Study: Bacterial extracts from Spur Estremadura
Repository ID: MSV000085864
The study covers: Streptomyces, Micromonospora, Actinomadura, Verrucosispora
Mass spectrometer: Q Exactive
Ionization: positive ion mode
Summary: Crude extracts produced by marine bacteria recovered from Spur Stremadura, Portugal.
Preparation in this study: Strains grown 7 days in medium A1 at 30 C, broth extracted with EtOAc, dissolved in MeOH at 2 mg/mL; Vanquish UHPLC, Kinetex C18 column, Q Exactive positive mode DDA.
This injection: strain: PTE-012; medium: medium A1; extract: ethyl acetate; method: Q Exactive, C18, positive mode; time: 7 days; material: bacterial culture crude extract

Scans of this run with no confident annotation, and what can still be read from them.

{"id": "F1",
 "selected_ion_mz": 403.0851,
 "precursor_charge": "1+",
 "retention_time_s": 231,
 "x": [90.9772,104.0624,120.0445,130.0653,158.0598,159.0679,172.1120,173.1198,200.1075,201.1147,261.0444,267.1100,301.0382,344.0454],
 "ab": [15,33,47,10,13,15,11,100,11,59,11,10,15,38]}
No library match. No formula scored well. Low-mass fragments fit 172.1120 C12H14N+, 130.0653 C9H8N+.

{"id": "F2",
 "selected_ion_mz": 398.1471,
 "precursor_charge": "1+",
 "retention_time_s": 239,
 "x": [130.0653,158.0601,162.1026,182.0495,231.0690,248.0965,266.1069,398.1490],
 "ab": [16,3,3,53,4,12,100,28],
 "label": ["C9H8N+","","","C6H8N5S+","","","C11H16N5OS+ (piece *n1cnc2c(NCC=C(C)CO)nc(SC)nc21)","C16H24N5O5S+ precursor"]}
[M+H]+ of C16H23N5O5S, probably 2-Methylthioribosyl-trans-zeatin, CSc1nc(NCC=C(C)CO)c2ncn(C3OC(CO)C(O)C3O)c2n1.
Chance of each structure for C16H23N5O5S [M+H]+: 2-Methylthioribosyl-trans-zeatin, CSc1nc(NCC=C(C)CO)c2ncn(C3OC(CO)C(O)C3O)c2n1: 0.70; something else: 0.30

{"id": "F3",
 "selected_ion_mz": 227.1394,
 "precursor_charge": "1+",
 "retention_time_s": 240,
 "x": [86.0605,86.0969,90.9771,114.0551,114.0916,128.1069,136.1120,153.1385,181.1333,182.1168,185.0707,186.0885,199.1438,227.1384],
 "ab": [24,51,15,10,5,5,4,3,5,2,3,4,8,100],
 "label": ["C4H8NO+","C5H12N+","","C5H8NO2+","C6H12NO+","C7H14NO+ (C4H5NO2 lost)","C9H14N+ (C2H5NO3 lost)","C9H17N2+ (C2H2O3 lost)","C10H17N2O+ (CH2O2 lost)","C10H16NO2+ (CH3NO lost)","","","C10H19N2O2+ (CO lost)","C11H19N2O3+ precursor"]}
[M+H]+ of C11H18N2O3; a weak lead is cyclo(L-Leu-L-4-Hyp), CC(C)CC1NC(=O)C2CC(O)CN2C1=O or something close to it. Likely class: Carboxylic acids and derivatives.

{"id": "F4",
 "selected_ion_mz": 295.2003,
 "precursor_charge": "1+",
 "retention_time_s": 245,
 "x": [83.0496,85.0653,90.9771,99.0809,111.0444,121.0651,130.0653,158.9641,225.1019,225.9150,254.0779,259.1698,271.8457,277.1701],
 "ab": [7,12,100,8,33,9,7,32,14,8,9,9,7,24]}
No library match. No formula scored well. Low-mass fragments fit 121.0651 C8H9O+, 111.0444 C6H7O2+, 99.0809 C6H11O+, 85.0653 C5H9O+, 83.0496 C5H7O+.

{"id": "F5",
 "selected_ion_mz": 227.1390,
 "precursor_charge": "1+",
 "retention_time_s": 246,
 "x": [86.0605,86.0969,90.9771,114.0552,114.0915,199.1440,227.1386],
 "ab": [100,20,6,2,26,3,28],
 "label": ["C4H8NO+","C5H12N+","","","C6H12NO+","","C11H19N2O3+ precursor"]}
Ion formula C11H19N2O3+; adduct and structure open. Likely class: Carboxylic acids and derivatives. A better scan would help confirm this.

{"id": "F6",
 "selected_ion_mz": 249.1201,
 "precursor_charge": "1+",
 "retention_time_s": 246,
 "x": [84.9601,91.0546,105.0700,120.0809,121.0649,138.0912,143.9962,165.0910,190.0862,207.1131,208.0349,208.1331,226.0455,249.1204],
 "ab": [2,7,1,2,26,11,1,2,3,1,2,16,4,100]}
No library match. No formula scored well. Low-mass fragments fit 120.0809 C8H10N+, 91.0546 C7H7+. Possible markers: 91.0546 (benzyl or tropylium).

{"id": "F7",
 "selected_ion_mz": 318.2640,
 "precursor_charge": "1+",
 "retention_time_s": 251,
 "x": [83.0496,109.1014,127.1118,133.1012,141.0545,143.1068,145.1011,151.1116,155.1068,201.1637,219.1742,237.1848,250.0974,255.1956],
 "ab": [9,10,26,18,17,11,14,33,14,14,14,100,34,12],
 "label": ["C5H7O+","C8H13+","C8H15O+","C10H13+","C7H9O3+","C8H15O2+","C11H13+","C10H15O+","C9H15O2+","C15H21+","C15H23O+ (C2H13NO3 lost)","C15H25O2+ (C2H11NO2 lost)","","C15H27O3+ (C2H9NO lost)"]}
C17H36NO4+; most likely C17H32O4 as [M+NH4]+. No structure assigned.

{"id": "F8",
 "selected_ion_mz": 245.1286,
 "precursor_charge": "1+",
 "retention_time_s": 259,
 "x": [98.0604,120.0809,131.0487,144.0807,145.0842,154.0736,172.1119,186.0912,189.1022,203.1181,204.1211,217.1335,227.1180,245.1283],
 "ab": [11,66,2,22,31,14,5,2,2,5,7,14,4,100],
 "label": ["C5H8NO+","C8H10N+","","C10H10N+","","C7H10N2O2+•","C12H14N+ (C2H3NO2 lost)","","","C12H15N2O+ (C2H2O lost)","","C13H17N2O+ (CO lost)","C14H15N2O+ (H2O lost)","C14H17N2O2+ precursor"]}
[M+H]+ of C14H16N2O2; probably cyclo(L-Phe-D-Pro), O=C1NC(Cc2ccccc2)C(=O)N2CCCC12 or a near isomer.
Chance of each structure for C14H16N2O2 [M+H]+: cyclo(L-Phe-D-Pro), O=C1NC(Cc2ccccc2)C(=O)N2CCCC12: 0.76; something else: 0.24

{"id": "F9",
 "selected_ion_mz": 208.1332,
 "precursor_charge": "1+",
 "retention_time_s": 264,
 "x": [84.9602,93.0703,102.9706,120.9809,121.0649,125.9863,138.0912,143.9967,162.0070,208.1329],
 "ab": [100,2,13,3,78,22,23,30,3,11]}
Ion formula C12H18NO2+; adduct and structure open. Some main peaks are unassigned, so the spectrum may be mixed.

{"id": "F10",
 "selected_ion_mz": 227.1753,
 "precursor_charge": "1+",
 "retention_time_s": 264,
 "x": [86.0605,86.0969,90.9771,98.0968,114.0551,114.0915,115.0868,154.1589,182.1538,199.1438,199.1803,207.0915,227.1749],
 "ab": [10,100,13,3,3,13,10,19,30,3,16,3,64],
 "label": ["C4H8NO+","C5H12N+","","","","C6H12NO+","C5H11N2O+","C10H20N+ (C2H3NO2 lost)","C11H20NO+ (CH3NO lost)","","C11H23N2O+ (CO lost)","","C12H23N2O2+ precursor"]}
C12H23N2O2+; most likely C12H22N2O2 as [M+H]+. No structure assigned.
Chance of each structure for C12H22N2O2 [M+H]+: Cyclo(L-leucyl-leucyl), CC(C)CC1NC(=O)C(CC(C)C)NC1=O: 0.44; Cyclo-(Leu-Ile), CCC(C)C1N=C(O)C(CC(C)C)N=C1O: 0.10; cyclo(L-isoleucyl-isoleucyl), CCC(C)C1NC(=O)C(C(C)CC)NC1=O: 0.06; something else: 0.40

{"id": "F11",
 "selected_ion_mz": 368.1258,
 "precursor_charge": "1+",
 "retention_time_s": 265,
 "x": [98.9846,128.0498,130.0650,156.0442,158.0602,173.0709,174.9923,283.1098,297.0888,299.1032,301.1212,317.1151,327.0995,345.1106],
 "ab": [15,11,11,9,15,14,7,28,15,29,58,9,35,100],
 "label": ["C2H4KO2+","C9H6N+","C9H8N+","C10H6NO+","C10H8NO+","","","C16H20KO2+ (C3H3NO2 lost)","C16H18KO3+ (C3H5NO lost)","C16H20KO3+ (C3H3NO lost)","C16H22KO3+ (C3HNO lost)","","C17H20KO4+ (C2H3N lost)",""]}
Ion formula probably C19H23KNO4+. Another ion of the same compound would help confirm this.

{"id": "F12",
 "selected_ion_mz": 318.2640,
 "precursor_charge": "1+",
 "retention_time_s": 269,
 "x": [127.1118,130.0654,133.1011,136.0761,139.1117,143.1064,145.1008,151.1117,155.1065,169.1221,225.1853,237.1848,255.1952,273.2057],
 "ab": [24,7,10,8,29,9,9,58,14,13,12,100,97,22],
 "label": ["C8H15O+","","C10H13+","","C9H15O+","C8H15O2+","C11H13+","C10H15O+","C9H15O2+","C10H17O2+","C14H25O2+ (C3H11NO2 lost)","C15H25O2+ (C2H11NO2 lost)","C15H27O3+ (C2H9NO lost)","C15H29O4+ (C2H7N lost)"]}
C17H36NO4+; most likely C17H32O4 as [M+NH4]+. No structure assigned.

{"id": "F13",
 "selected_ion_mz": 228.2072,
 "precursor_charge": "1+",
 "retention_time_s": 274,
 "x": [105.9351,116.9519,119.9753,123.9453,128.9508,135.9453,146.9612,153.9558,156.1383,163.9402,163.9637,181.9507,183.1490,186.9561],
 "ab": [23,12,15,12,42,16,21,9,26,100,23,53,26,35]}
Reads as inorganic or metal-containing ion.

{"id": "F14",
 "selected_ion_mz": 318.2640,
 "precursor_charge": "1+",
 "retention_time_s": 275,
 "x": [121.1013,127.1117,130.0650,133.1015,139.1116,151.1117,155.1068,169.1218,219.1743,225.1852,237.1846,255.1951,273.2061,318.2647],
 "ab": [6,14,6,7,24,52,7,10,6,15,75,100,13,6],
 "label": ["C9H13+","C8H15O+","","C10H13+","C9H15O+","C10H15O+","C9H15O2+","C10H17O2+","C15H23O+ (C2H13NO3 lost)","C14H25O2+ (C3H11NO2 lost)","C15H25O2+ (C2H11NO2 lost)","C15H27O3+ (C2H9NO lost)","C15H29O4+ (C2H7N lost)","C17H36NO4+ precursor"]}
C17H36NO4+; most likely C17H32O4 as [M+NH4]+. No structure assigned.

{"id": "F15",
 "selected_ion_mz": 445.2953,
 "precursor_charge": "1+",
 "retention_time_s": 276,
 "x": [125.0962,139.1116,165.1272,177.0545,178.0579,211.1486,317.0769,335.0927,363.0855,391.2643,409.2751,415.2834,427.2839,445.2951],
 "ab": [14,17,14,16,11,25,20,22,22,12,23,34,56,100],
 "label": ["C8H13O+","C9H15O+","C11H17O+","C10H9O3+","","C16H19+","","","","C27H35O2+ (3 H2O lost)","C27H37O3+ (2 H2O lost)","C26H39O4+ (CH2O lost)","C27H39O4+ (H2O lost)","C27H41O5+ precursor"]}
Ion formula probably C27H41O5+.

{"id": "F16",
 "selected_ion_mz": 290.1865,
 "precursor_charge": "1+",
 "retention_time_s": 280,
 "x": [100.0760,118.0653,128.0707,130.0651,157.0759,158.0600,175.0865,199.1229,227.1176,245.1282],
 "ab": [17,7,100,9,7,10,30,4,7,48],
 "label": ["C5H10NO+","C8H8N+","C6H10NO2+","C9H8N+","C10H9N2+","C10H8NO+","C10H11N2O+","","C14H15N2O+ (C2H9NO lost)","C14H17N2O2+ (C2H7N lost)"]}
Ion formula probably C16H24N3O2+.

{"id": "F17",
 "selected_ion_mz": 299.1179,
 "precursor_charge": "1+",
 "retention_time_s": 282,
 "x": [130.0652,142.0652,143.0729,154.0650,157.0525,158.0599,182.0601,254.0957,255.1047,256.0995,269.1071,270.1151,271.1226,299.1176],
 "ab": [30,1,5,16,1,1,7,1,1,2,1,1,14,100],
 "label": ["C9H8N+","","C10H9N+•","C11H8N+","","","C12H8NO+","","","","C19H13N2+ (CH2O lost)","","C19H15N2+ (CO lost)","C20H15N2O+ precursor"]}
Ion formula probably C20H15N2O+.

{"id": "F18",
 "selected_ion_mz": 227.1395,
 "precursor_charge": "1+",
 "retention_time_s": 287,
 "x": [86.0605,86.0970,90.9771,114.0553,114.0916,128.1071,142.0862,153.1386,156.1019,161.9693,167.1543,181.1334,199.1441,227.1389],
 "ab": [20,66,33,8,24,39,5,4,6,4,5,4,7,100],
 "label": ["C4H8NO+","C5H12N+","","C5H8NO2+","C6H12NO+","C7H14NO+ (C4H5NO2 lost)","C7H12NO2+ (C4H7NO lost)","C9H17N2+ (C2H2O3 lost)","C8H14NO2+ (C3H5NO lost)","","","C10H17N2O+ (CH2O2 lost)","C10H19N2O2+ (CO lost)","C11H19N2O3+ precursor"]}
[M+H]+ of C11H18N2O3; a weak lead is cyclo(L-Leu-L-4-Hyp), CC(C)CC1NC(=O)C2CC(O)CN2C1=O or something close to it.

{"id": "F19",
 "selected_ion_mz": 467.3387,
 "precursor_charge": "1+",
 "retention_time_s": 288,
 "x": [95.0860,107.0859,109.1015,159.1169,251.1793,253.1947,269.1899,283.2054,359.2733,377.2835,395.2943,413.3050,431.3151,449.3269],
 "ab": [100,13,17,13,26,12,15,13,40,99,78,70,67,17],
 "label": ["C7H11+","C8H11+","C8H13+","C12H15+","C19H23+","C19H25+","","","","C27H37O+ (H10O5 lost)","C27H39O2+ (H8O4 lost)","C27H41O3+ (3 H2O lost)","C27H43O4+ (2 H2O lost)","C27H45O5+ (H2O lost)"]}
C27H47O6+; most likely C27H46O6 as [M+H]+. No structure assigned. Likely class: Steroids and steroid derivatives.

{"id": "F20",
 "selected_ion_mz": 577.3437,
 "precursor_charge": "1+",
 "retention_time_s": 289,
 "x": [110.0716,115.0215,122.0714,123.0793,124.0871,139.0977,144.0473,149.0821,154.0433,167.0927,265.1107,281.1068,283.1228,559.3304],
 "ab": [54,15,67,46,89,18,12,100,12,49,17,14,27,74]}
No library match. No formula scored well. Low-mass fragments fit 139.0977 C6H11N4+.

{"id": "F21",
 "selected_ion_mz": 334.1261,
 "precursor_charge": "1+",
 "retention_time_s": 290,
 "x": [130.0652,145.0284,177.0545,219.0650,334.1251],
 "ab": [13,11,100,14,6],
 "label": ["C9H8N+","C9H5O2+","C10H9O3+","C12H11O4+","C17H20NO6+ precursor"]}
C17H20NO6+; most likely C17H19NO6 as [M+H]+. No structure assigned.
Chance of each structure for C17H19NO6 [M+H]+: COc1cc(C=CC(=O)N2CCCC2C(=O)O)ccc1OC(C)=O (in silico): 0.23; something else: 0.77

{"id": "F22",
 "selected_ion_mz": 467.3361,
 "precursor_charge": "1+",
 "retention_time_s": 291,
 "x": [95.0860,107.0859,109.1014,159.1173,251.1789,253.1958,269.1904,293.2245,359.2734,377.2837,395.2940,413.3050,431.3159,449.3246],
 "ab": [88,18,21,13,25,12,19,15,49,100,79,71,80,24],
 "label": ["C7H11+","C8H11+","C8H13+","C12H15+","C19H23+","C19H25+","","","","C27H37O+ (H10O5 lost)","C27H39O2+ (H8O4 lost)","C27H41O3+ (3 H2O lost)","C27H43O4+ (2 H2O lost)","C27H45O5+ (H2O lost)"]}
C27H47O6+; most likely C27H46O6 as [M+H]+. No structure assigned.

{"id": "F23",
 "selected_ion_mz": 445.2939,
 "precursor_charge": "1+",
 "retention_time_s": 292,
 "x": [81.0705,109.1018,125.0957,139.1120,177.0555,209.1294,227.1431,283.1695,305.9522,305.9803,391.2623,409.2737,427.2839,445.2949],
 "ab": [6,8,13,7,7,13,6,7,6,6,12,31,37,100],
 "label": ["C6H9+","C8H13+","C8H13O+","C9H15O+","C10H9O3+","","C16H19O+","C19H23O2+","","","C27H35O2+ (3 H2O lost)","C27H37O3+ (2 H2O lost)","C27H39O4+ (H2O lost)","C27H41O5+ precursor"]}
Ion formula C27H41O5+; adduct and structure open. A better scan would help confirm this.

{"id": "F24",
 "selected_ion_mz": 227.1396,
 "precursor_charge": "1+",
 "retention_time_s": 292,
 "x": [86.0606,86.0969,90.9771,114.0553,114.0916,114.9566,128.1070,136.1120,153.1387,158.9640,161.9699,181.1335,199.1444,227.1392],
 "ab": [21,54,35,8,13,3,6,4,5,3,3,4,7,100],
 "label": ["C4H8NO+","C5H12N+","","C5H8NO2+","C6H12NO+","","C7H14NO+ (C4H5NO2 lost)","C9H14N+ (C2H5NO3 lost)","C9H17N2+ (C2H2O3 lost)","","","C10H17N2O+ (CH2O2 lost)","C10H19N2O2+ (CO lost)","C11H19N2O3+ precursor"]}
[M+H]+ of C11H18N2O3; a weak lead is cyclo(L-Leu-L-4-Hyp), CC(C)CC1NC(=O)C2CC(O)CN2C1=O or something close to it. Likely class: Carboxylic acids and derivatives.
Chance of each structure for C11H18N2O3 [M+H]+: cyclo(L-Leu-L-4-Hyp), CC(C)CC1NC(=O)C2CC(O)CN2C1=O: 0.09; CCC(C)C1NC(=O)C2CC(O)CN2C1=O: 0.03; something else: 0.88

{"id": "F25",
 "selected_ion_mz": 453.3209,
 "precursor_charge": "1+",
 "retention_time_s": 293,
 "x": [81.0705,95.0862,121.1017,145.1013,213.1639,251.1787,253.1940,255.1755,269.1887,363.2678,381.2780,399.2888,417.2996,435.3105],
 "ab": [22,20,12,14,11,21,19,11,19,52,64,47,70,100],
 "label": ["C6H9+","C7H11+","C9H13+","C11H13+","C16H21+","","","","","C26H35O+ (H10O5 lost)","C26H37O2+ (H8O4 lost)","C26H39O3+ (3 H2O lost)","C26H41O4+ (2 H2O lost)","C26H43O5+ (H2O lost)"]}
C26H45O6+; most likely C26H44O6 as [M+H]+. No structure assigned. Likely class: Steroids and steroid derivatives.

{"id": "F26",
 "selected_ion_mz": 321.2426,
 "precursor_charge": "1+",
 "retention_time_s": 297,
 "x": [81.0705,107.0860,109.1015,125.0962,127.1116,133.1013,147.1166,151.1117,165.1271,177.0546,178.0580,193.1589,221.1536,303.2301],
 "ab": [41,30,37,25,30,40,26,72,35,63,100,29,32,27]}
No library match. No formula scored well. Low-mass fragments fit 147.1166 C11H15+, 133.1013 C10H13+, 109.1015 C8H13+, 107.0860 C8H11+, 81.0705 C6H9+.

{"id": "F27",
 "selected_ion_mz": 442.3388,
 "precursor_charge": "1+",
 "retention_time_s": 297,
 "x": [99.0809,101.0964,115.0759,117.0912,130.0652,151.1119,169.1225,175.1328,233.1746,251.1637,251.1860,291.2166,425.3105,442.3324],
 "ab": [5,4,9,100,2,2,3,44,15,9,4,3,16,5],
 "label": ["C6H11O+","C6H13O+","C6H11O2+","C6H13O2+","","","","C9H19O3+","C12H25O4+","","","","C21H45O8+ (NH3 lost)",""]}
[M+NH4]+ of C21H44O8, probably PPG (7), CC(O)COC(C)COC(C)COC(C)COC(C)COC(C)COC(C)CO.
Chance of each structure for C21H44O8 [M+NH4]+: PPG (7), CC(O)COC(C)COC(C)COC(C)COC(C)COC(C)COC(C)CO: 0.75; CC(O)COCC(C)OCC(C)OCC(C)OCC(C)OCC(C)OCC(C)O: 0.04; something else: 0.21

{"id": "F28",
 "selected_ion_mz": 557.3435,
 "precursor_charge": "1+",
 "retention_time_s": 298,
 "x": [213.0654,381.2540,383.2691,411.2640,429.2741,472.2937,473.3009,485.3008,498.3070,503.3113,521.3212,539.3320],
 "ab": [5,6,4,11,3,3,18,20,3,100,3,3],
 "label": ["C12H9N2O2+","","","C25H35N2O3+","","","C27H41N2O5+ (CH8O4 lost)","C28H41N2O5+ (H8O4 lost)","","C28H43N2O6+ (3 H2O lost)","",""]}
C28H49N2O9+; most likely C28H48N2O9 as [M+H]+. No structure assigned.

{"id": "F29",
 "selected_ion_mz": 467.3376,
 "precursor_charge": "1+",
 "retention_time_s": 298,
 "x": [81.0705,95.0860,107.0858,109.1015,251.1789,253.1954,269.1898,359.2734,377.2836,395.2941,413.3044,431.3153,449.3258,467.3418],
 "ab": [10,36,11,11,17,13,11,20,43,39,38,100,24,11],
 "label": ["C6H9+","C7H11+","C8H11+","C8H13+","C19H23+","C19H25+","","","C27H37O+ (H10O5 lost)","C27H39O2+ (H8O4 lost)","C27H41O3+ (3 H2O lost)","C27H43O4+ (2 H2O lost)","C27H45O5+ (H2O lost)","C27H47O6+ precursor"]}
C27H47O6+; most likely C27H46O6 as [M+H]+. No structure assigned. Likely class: Steroids and steroid derivatives.
